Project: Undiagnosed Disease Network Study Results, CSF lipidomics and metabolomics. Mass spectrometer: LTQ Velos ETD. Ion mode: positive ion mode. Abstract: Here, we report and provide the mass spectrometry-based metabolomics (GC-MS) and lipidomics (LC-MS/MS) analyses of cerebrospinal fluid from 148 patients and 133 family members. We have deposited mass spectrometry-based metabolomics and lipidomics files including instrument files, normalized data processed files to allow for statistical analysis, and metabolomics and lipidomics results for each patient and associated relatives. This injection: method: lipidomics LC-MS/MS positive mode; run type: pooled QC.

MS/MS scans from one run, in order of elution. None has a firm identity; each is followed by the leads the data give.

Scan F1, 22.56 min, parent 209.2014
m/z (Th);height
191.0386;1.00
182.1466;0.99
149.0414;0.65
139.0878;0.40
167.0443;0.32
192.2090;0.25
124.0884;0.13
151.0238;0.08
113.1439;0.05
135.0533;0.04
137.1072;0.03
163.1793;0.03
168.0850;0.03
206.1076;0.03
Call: Composition C13H25N2+; not identified further. This scan alone may not settle the call.

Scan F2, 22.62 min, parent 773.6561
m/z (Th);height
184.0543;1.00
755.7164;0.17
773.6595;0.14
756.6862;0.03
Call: Ion formula probably C44H90N2O6P+. This scan alone may not settle the call. Much of the strong signal is not assigned to this ion.

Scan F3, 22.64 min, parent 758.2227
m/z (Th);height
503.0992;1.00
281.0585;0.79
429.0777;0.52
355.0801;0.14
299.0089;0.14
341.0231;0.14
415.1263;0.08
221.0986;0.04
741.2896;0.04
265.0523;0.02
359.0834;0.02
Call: Likely siloxane background ion.

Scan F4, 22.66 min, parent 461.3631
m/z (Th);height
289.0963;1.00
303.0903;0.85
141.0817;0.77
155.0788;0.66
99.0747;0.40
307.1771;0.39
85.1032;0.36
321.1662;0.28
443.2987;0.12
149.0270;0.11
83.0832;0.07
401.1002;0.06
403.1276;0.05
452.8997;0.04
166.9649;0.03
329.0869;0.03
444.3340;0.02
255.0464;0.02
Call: Composition C29H49O4+; not identified further. This scan alone may not settle the call. Much of the strong signal is not assigned to this ion.

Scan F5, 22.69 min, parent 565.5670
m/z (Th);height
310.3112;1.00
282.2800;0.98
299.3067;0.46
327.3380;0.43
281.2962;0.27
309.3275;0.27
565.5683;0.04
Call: [M+H]+ of C36H72N2O2; probably N-[2-(hexadecanoylamino)ethyl]octadecanamide, CCCCCCCCCCCCCCCCCC(=O)NCCNC(=O)CCCCCCCCCCCCCCC or a near isomer. Class: Fatty Acyls.
Fragment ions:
- 565.5683 C36H73N2O2+ (precursor)
- 327.3380 C20H43N2O+
- 310.3112 C20H40NO+
- 309.3275 C20H41N2+
- 299.3067 C18H39N2O+
- 282.2800 C18H36NO+
- 281.2962 C18H37N2+
Candidates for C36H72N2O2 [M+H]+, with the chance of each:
- N-[2-(hexadecanoylamino)ethyl]octadecanamide, CCCCCCCCCCCCCCCCCC(=O)NCCNC(=O)CCCCCCCCCCCCCCC, p=0.73
- not listed, p=0.27

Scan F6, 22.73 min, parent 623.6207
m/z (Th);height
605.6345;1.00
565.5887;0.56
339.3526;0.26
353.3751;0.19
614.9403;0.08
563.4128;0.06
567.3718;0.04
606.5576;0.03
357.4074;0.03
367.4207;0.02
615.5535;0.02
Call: Likely inorganic or metal-containing ion. This scan alone may not settle the call.

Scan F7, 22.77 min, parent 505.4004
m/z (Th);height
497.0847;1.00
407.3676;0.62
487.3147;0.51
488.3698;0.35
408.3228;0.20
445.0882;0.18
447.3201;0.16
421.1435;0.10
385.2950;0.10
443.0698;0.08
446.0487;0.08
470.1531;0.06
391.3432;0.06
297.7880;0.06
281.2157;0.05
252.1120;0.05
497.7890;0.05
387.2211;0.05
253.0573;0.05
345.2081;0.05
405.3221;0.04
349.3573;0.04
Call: Ion formula probably C30H53N2O4+.

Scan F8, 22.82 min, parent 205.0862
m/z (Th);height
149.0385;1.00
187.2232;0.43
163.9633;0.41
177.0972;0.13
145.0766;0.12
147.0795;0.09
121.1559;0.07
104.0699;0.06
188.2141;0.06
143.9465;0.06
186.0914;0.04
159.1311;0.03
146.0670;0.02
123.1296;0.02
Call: Ion formula probably C12H13O3+.

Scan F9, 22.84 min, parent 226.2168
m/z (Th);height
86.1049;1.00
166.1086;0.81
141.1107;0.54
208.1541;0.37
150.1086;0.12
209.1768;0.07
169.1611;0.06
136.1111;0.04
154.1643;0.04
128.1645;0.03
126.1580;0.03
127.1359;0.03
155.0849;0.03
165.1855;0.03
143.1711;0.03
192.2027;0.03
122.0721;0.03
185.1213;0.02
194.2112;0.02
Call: Ion formula probably C14H28NO+. This scan alone may not settle the call. Much of the strong signal is not assigned to this ion.

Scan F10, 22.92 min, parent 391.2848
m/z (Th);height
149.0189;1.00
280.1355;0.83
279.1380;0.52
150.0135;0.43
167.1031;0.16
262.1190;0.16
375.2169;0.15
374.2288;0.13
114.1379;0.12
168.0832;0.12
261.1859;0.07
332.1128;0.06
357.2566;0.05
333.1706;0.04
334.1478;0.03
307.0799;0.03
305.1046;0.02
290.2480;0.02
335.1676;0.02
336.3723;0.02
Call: Ion formula probably C24H39O4+. Much of the strong signal is not assigned to this ion.

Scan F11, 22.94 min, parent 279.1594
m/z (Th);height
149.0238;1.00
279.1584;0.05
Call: Likely formula C16H22O4 ([M+H]+, ion C16H23O4+).
Fragment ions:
- 279.1584 C16H23O4+ (precursor)
- 149.0238 C8H5O3+
Candidates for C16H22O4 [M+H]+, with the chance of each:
- Diisobutyl phthalate, CC(C)COC(=O)c1ccccc1C(=O)OCC(C)C, p=0.30
- Dibutyl phthalate, CCCCOC(=O)c1ccccc1C(=O)OCCCC, p=0.07
- Octyl hydrogen phthalate, CCCCCCCCOC(=O)c1ccccc1C(=O)O, p=0.06
- MEHP, CCCCC(CC)COC(=O)c1ccccc1C(=O)O, p=0.05
- not listed, p=0.52

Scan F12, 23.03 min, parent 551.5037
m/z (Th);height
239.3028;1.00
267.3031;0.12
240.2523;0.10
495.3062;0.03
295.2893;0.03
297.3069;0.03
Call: Composition C35H67O4+; not identified further. This scan alone may not settle the call.

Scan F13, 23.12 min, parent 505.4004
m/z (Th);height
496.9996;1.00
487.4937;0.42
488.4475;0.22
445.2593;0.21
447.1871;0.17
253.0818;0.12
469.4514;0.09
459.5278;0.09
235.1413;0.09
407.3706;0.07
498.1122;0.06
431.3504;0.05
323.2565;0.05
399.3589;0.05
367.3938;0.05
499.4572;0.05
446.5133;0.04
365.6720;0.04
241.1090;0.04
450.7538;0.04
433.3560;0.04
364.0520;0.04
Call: Ion formula probably C30H53N2O4+. This scan alone may not settle the call.

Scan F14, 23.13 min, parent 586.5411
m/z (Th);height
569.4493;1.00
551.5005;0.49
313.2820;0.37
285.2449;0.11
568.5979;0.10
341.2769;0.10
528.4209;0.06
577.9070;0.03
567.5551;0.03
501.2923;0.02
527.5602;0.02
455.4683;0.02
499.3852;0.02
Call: Ion formula probably C35H72NO5+.

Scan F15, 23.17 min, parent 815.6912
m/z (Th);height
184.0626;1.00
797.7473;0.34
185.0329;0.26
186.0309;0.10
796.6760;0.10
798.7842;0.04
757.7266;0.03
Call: Ion formula probably C47H94N2O6P+. The selected precursor is its M+2 isotope peak.

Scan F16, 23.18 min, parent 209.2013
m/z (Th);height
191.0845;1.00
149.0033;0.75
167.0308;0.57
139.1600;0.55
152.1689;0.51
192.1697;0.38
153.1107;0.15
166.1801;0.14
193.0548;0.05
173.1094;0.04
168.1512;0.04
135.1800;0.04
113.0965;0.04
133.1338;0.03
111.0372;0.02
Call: Composition C13H25N2+; not identified further. This scan alone may not settle the call.

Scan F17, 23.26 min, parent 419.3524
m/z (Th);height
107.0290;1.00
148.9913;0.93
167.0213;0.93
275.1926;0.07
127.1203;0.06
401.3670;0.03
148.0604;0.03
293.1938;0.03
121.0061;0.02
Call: Ion formula probably C27H47O3+. This scan alone may not settle the call. Much of the strong signal is not assigned to this ion.

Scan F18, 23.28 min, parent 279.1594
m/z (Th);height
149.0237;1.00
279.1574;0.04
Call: Likely formula C16H22O4 ([M+H]+, ion C16H23O4+).
Fragment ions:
- 279.1574 C16H23O4+ (precursor)
- 149.0237 C8H5O3+
Candidates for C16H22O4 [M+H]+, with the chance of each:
- Dibutyl phthalate, CCCCOC(=O)c1ccccc1C(=O)OCCCC, p=0.30
- Diisobutyl phthalate, CC(C)COC(=O)c1ccccc1C(=O)OCC(C)C, p=0.07
- Octyl hydrogen phthalate, CCCCCCCCOC(=O)c1ccccc1C(=O)O, p=0.06
- not listed, p=0.57

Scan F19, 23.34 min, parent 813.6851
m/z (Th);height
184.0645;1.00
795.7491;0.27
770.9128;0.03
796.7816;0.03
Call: A weak lead: SM 42:2;O2, C47H93N2O6P, [M+H]+.

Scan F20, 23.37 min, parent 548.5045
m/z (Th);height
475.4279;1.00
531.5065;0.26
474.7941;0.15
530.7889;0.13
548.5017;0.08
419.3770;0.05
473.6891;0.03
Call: Composition C35H66NO3+; not identified further. This scan alone may not settle the call. Much of the strong signal is not assigned to this ion.

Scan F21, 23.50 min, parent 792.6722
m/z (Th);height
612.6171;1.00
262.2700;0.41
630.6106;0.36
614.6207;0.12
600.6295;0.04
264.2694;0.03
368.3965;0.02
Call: Ion formula probably C48H90NO7+.

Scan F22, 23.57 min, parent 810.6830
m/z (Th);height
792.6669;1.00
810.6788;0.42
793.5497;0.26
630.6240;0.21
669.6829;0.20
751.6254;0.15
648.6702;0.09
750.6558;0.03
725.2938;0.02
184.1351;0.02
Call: Ion formula probably C48H92NO8+.
